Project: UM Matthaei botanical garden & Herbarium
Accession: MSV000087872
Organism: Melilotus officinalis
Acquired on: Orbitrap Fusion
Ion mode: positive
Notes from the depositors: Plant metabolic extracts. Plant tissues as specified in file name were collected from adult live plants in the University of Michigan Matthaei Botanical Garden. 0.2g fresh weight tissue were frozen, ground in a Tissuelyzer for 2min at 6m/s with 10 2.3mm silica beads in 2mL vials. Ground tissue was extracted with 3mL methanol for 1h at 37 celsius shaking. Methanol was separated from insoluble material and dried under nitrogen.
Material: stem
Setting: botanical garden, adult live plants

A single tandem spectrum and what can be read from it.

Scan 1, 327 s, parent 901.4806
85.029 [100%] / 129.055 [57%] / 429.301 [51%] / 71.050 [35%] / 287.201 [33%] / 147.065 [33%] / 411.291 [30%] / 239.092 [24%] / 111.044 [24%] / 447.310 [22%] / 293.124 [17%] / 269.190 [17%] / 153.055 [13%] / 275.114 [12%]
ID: [M+H]+ of C45H72O18; a weak lead is CC1CCC2(OC1)OC1CC3C4CC=C5CC(OC6OC(C)C(O)C(O)C6OC6OC(CO)C(O)C(OC7OC(CO)C(O)C(O)C7O)C6O)CCC5(C)C4CCC3(C)C1(O)C2C or something close to it. Class: Steroids and steroid derivatives.
Fragment ions: 447.310: C27H43O5+ | 429.301: C27H41O4+ | 411.291: C27H39O3+ | 293.124: C12H21O8+ | 287.201: C19H27O2+ | 275.114: C12H19O7+ | 269.190: C19H25O+ | 239.092: C12H15O5+ | 153.055: C8H9O3+ | 147.065: C6H11O4+ | 129.055: C6H9O3+ | 111.044: C6H7O2+ | 85.029: C4H5O2+ | 71.050: C4H7O+
